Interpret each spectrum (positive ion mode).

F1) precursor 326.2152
291.1958 : 47
205.1952 : 52 "C15H25+"
150.1360 : 43
149.1327 : 348 "C11H17+"
137.1327 : 107 "C10H17+"
135.1170 : 208 "C10H15+"
123.1169 : 211 "C9H15+"
122.0272 : 498 "C3H8NO2S+"
121.1013 : 355 "C9H13+"
111.1170 : 44 "C8H15+"
109.1013 : 399 "C8H13+"
107.0856 : 192 "C8H11+"
97.1013 : 60 "C7H13+"
95.0856 : 536 "C7H11+"
93.0700 : 198 "C7H9+"
83.0858 : 68 "C6H11+"
82.0734 : 58
81.0701 : 999 "C6H9+"
79.0545 : 69 "C6H7+"
69.0703 : 179 "C5H9+"
67.0547 : 105 "C5H7+"
55.0548 : 45 "C4H7+"
Interpretation: [M+H]+ of C18H31NO2S, probably S-farnesylcysteine, CC(C)=CCCC(C)=CCCC(C)=CCSCC(N)C(=O)O. Likely class: Prenol lipids. RT 4.4 min.
Ranked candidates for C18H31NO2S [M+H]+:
- S-farnesylcysteine, CC(C)=CCCC(C)=CCCC(C)=CCSCC(N)C(=O)O 0.70
- CC(C)=CCCC(C)=CCCC(C)=CCNC(CS)C(=O)O 0.08
- something else 0.22

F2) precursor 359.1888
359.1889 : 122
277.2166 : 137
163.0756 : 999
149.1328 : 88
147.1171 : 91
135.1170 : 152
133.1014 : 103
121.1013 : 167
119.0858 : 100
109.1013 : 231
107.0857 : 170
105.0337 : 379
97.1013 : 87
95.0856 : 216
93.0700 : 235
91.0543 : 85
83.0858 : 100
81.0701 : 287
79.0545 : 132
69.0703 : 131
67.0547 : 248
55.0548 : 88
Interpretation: Fragments with one fitting formula: 149.1328 C11H17+, 147.1171 C11H15+, 135.1170 C10H15+, 133.1014 C10H13+, 121.1013 C9H13+, 119.0858 C9H11+, 109.1013 C8H13+, 107.0857 C8H11+, 97.1013 C7H13+, 95.0856 C7H11+, 93.0700 C7H9+, 91.0543 C7H7+, 83.0858 C6H11+, 81.0701 C6H9+, 79.0545 C6H7+, 69.0703 C5H9+, 67.0547 C5H7+. Formula candidates: C18H31O5S+, score 0.26; C21H28ClN2O+, score 0.19. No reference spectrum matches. RT 4.3 min.

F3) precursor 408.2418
359.1890 : 764 "C18H31O5S+ (CH7NO lost)"
293.2478 : 269
277.2165 : 793 "C18H29O2+"
173.1174 : 213 "C9H17O3+"
161.1327 : 221 "C12H17+"
155.1068 : 283 "C9H15O2+"
149.1327 : 317 "C11H17+"
147.1170 : 270 "C11H15+"
135.1170 : 426 "C10H15+"
133.1013 : 274 "C10H13+"
123.1170 : 252 "C9H15+"
121.1013 : 464 "C9H13+"
119.0857 : 310 "C9H11+"
109.1013 : 991 "C8H13+"
107.0857 : 432 "C8H11+"
95.0856 : 855 "C7H11+"
93.0700 : 527 "C7H9+"
83.0857 : 219 "C6H11+"
81.0701 : 999 "C6H9+"
79.0545 : 259 "C6H7+"
69.0703 : 346 "C5H9+"
67.0546 : 817 "C5H7+"
Interpretation: Likely formula C19H34O6S ([M+NH4]+, ion C19H38NO6S+). RT 4.3 min.

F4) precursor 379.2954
379.2952 : 611 "precursor"
361.2849 : 929 "C22H37N2O2+ (H2O lost)"
344.2581 : 321 "C22H34NO2+ (H2O + NH3 lost)"
276.1388 : 436
271.2063 : 291 "C19H27O+"
263.2379 : 297 "C18H31O+"
257.1908 : 304
255.1746 : 666
185.0967 : 276 "C13H13O+"
126.0916 : 247 "C7H12NO+"
121.1013 : 366 "C9H13+"
119.0858 : 336 "C9H11+"
109.1013 : 288 "C8H13+"
95.0856 : 829 "C7H11+"
93.0700 : 492 "C7H9+"
85.0287 : 416 "C4H5O2+"
81.0702 : 999 "C6H9+"
79.0545 : 327 "C6H7+"
72.0811 : 863 "C4H10N+"
70.0655 : 763 "C4H8N+"
69.0703 : 394 "C5H9+"
67.0546 : 507 "C5H7+"
Interpretation: Likely formula C22H38N2O3 ([M+H]+, ion C22H39N2O3+). A better scan would help confirm this. RT 4.4 min.

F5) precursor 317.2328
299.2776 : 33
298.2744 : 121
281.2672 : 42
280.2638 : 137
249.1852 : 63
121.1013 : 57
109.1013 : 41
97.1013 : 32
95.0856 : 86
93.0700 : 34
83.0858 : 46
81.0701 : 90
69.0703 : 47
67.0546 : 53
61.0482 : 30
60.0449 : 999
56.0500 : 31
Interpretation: Likely formula C17H32O5 ([M+H]+, ion C17H33O5+). Some main peaks are unassigned, so the spectrum may be mixed. RT 4.4 min.

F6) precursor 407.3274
359.1891 : 811
293.2478 : 252 "C19H33O2+"
277.2166 : 999 "C18H29O2+"
259.2060 : 224 "C18H27O+"
173.1175 : 310 "C9H17O3+"
161.1327 : 285 "C12H17+"
155.1069 : 339 "C9H15O2+"
149.1327 : 330 "C11H17+"
147.1170 : 308 "C11H15+"
135.1170 : 407 "C10H15+"
133.1014 : 253 "C10H13+"
123.1170 : 264 "C9H15+"
121.1013 : 512 "C9H13+"
119.0857 : 335 "C9H11+"
109.1013 : 944 "C8H13+"
107.0856 : 448 "C8H11+"
95.0856 : 813 "C7H11+"
93.0700 : 502 "C7H9+"
81.0701 : 922 "C6H9+"
79.0545 : 263 "C6H7+"
69.0703 : 386 "C5H9+"
67.0547 : 884 "C5H7+"
Interpretation: Best ion formula, uncertain: C24H43N2O3+. RT 4.4 min.

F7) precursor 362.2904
277.2165 : 814 "C18H29O2+ (CH11NO3 lost)"
227.1644 : 417
203.1279 : 523 "C10H19O4+"
195.1381 : 999 "C12H19O2+"
187.1330 : 717 "C10H19O3+"
177.1275 : 334 "C12H17O+"
173.1174 : 688 "C9H17O3+"
159.1170 : 400 "C12H15+"
155.1068 : 839 "C9H15O2+"
149.1327 : 723 "C11H17+"
135.1170 : 396 "C10H15+"
125.0962 : 600 "C8H13O+"
109.1013 : 674 "C8H13+"
107.0856 : 454 "C8H11+"
99.0805 : 357 "C6H11O+"
97.1013 : 414 "C7H13+"
95.0856 : 361 "C7H11+"
93.0700 : 495 "C7H9+"
83.0857 : 336 "C6H11+"
81.0701 : 629 "C6H9+"
71.0859 : 422 "C5H11+"
67.0546 : 552 "C5H7+"
Interpretation: Likely formula C19H36O5 ([M+NH4]+, ion C19H40NO5+). RT 4.3 min.

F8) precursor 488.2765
165.0912 : 63 "C10H13O2+"
117.0740 : 52
116.0708 : 999 "C5H10NO2+"
87.1000 : 48
86.0966 : 945 "C5H12N+"
70.0655 : 206 "C4H8N+"
69.0703 : 53 "C5H9+"
Interpretation: Best ion formula, uncertain: C26H38N3O6+. RT 4.3 min.

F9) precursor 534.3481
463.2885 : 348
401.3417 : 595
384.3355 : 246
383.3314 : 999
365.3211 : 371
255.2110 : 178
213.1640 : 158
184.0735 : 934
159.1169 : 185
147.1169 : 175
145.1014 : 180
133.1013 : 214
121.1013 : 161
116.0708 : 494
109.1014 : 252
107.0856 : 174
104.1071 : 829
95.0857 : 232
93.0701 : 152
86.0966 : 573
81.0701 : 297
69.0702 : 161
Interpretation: Fragments with one fitting formula: 159.1169 C12H15+, 147.1169 C11H15+, 145.1014 C11H13+, 133.1013 C10H13+, 121.1013 C9H13+, 116.0708 C5H10NO2+, 109.1014 C8H13+, 107.0856 C8H11+, 104.1071 C5H14NO+, 95.0857 C7H11+, 93.0701 C7H9+, 86.0966 C5H12N+, 81.0701 C6H9+, 69.0702 C5H9+. No formula scored well. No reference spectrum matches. RT 4.4 min.

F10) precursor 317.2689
281.2478 : 346 "C18H33O2+ (2 H2O lost)"
263.2373 : 487 "C18H31O+ (3 H2O lost)"
245.2268 : 437 "C18H29+ (H8O4 lost)"
161.1327 : 207 "C12H17+"
149.1328 : 298 "C11H17+"
147.1170 : 210 "C11H15+"
135.1170 : 306 "C10H15+"
133.1014 : 231 "C10H13+"
123.1170 : 189 "C9H15+"
121.1014 : 342 "C9H13+"
111.1170 : 441 "C8H15+"
109.1014 : 384 "C8H13+"
107.0857 : 210 "C8H11+"
97.1013 : 999 "C7H13+"
97.0649 : 191 "C6H9O+"
95.0857 : 534 "C7H11+"
83.0858 : 861 "C6H11+"
81.0702 : 548 "C6H9+"
69.0703 : 806 "C5H9+"
67.0547 : 249 "C5H7+"
57.0704 : 283 "C4H9+"
55.0548 : 292 "C4H7+"
Interpretation: [M+H]+ of C18H36O4; probably 9,10-Dihydroxystearic acid, CCCCCCCCC(O)C(O)CCCCCCCC(=O)O or a near isomer. RT 4.3 min.

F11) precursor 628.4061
399.3264 : 426 "C27H43O2+"
382.3188 : 343
381.3156 : 999
363.3045 : 215
271.2057 : 163 "C19H27O+"
255.2111 : 374 "C19H27+"
253.1953 : 224 "C19H25+"
213.1637 : 166 "C16H21+"
201.1637 : 190 "C15H21+"
187.1482 : 143 "C14H19+"
161.1331 : 167 "C12H17+"
159.1171 : 197 "C12H15+"
147.1170 : 175 "C11H15+"
145.1014 : 161 "C11H13+"
141.0185 : 394 "C6H5O4+"
135.1171 : 156 "C10H15+"
121.1015 : 163 "C9H13+"
109.1013 : 545 "C8H13+"
107.0856 : 224 "C8H11+"
95.0856 : 269 "C7H11+"
81.0701 : 335 "C6H9+"
75.0443 : 144 "C3H7O2+"
Interpretation: Likely formula C33H54O10 ([M+NH4]+, ion C33H58NO10+). RT 4.3 min.

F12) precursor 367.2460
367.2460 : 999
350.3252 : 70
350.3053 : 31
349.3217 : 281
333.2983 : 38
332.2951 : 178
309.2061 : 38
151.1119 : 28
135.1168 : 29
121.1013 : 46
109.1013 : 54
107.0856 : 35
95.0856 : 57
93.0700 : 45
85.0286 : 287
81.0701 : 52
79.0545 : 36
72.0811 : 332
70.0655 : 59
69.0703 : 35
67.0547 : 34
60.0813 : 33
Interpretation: Fragments with one fitting formula: 151.1119 C10H15O+, 135.1168 C10H15+, 121.1013 C9H13+, 109.1013 C8H13+, 107.0856 C8H11+, 95.0856 C7H11+, 93.0700 C7H9+, 85.0286 C4H5O2+, 81.0701 C6H9+, 79.0545 C6H7+, 72.0811 C4H10N+, 70.0655 C4H8N+, 69.0703 C5H9+, 67.0547 C5H7+, 60.0813 C3H10N+. No formula scored well. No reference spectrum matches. RT 4.3 min.

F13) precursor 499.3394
499.3396 : 474 "precursor"
332.1896 : 109
205.1226 : 167 "C13H17O2+"
191.1070 : 493 "C12H15O2+"
177.0913 : 107 "C11H13O2+"
159.1171 : 85 "C12H15+"
151.0756 : 999 "C9H11O2+"
145.1013 : 80 "C11H13+"
133.1014 : 96 "C10H13+"
126.0221 : 439
123.1171 : 86 "C9H15+"
121.1014 : 119 "C9H13+"
119.0856 : 122 "C9H11+"
109.1014 : 129 "C8H13+"
107.0857 : 100 "C8H11+"
105.0701 : 88 "C8H9+"
95.0857 : 227 "C7H11+"
93.0701 : 129 "C7H9+"
81.0702 : 224 "C6H9+"
75.0266 : 79
69.0703 : 100 "C5H9+"
67.0547 : 98 "C5H7+"
Interpretation: Likely formula C29H48O5 ([M+Na]+, ion C29H48NaO5+). Another ion of the same compound would help confirm this. RT 4.3 min.

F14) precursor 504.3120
307.2633 : 235 "C20H35O2+"
189.1277 : 289 "C13H17O+"
165.0914 : 347 "C10H13O2+"
159.1171 : 310 "C12H15+"
149.0964 : 398 "C10H13O+"
145.1014 : 204 "C11H13+"
135.1170 : 203 "C10H15+"
133.1013 : 263 "C10H13+"
126.0222 : 222 "C2H8NO3S+"
121.1013 : 360 "C9H13+"
119.0857 : 256 "C9H11+"
116.0708 : 529 "C5H10NO2+"
111.0806 : 999 "C7H11O+"
109.1014 : 438 "C8H13+"
109.0649 : 368 "C7H9O+"
107.0856 : 342 "C8H11+"
105.0700 : 217 "C8H9+"
95.0856 : 491 "C7H11+"
93.0700 : 326 "C7H9+"
86.0966 : 659 "C5H12N+"
81.0701 : 523 "C6H9+"
67.0546 : 199 "C5H7+"
Interpretation: Tentatively CSCCNC(=O)CCC(C)C1CCC2C3C(O)CC4CC(O)CCC4(C)C3CC(O)C12C or a related isomer (C27H47NO4S, [M+Na]+). Another ion of the same compound would help confirm this. RT 4.3 min.

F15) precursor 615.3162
327.1676 : 39
325.1527 : 293 "C17H22N2NaO3+"
315.1684 : 232 "C16H24N2NaO3+"
314.1563 : 58
313.1526 : 794 "C16H22N2NaO3+"
281.1628 : 31
209.0640 : 48
208.0607 : 190 "C10H10NO4+"
203.0876 : 31
202.0840 : 999 "C10H13NNaO2+"
192.0658 : 40
190.0843 : 33
190.0501 : 131 "C10H8NO3+"
184.0736 : 45 "C10H11NNaO+"
163.0583 : 34
162.0552 : 144 "C9H8NO2+"
148.0735 : 67 "C7H11NNaO+"
147.0642 : 36
146.0605 : 419 "C9H8NO+"
81.0702 : 34
59.0497 : 36
Interpretation: [M+Na]+ of C33H44N4O6; best candidate, uncertain: Urobilinogen, CCC1=C(C)C(Cc2[nH]c(Cc3[nH]c(CC4NC(=O)C(C)=C4CC)c(C)c3CCC(=O)O)c(CCC(=O)O)c2C)NC1=O. RT 4.3 min.
Ranked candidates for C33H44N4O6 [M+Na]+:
- Urobilinogen, CCC1=C(C)C(Cc2[nH]c(Cc3[nH]c(CC4NC(=O)C(C)=C4CC)c(C)c3CCC(=O)O)c(CCC(=O)O)c2C)NC1=O 0.53
- CCC1=C(C)C(Cc2[nH]c(Cc3[nH]c(CC4NC(=O)C(CC)=C4C)c(C)c3CCC(=O)O)c(CCC(=O)O)c2C)NC1=O 0.16
- something else 0.31

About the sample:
Source: Mus musculus
MS platform: Q Exactive
Sample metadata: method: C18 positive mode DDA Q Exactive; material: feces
Dataset: Maternal Infant Mouse Antibiotics
Repository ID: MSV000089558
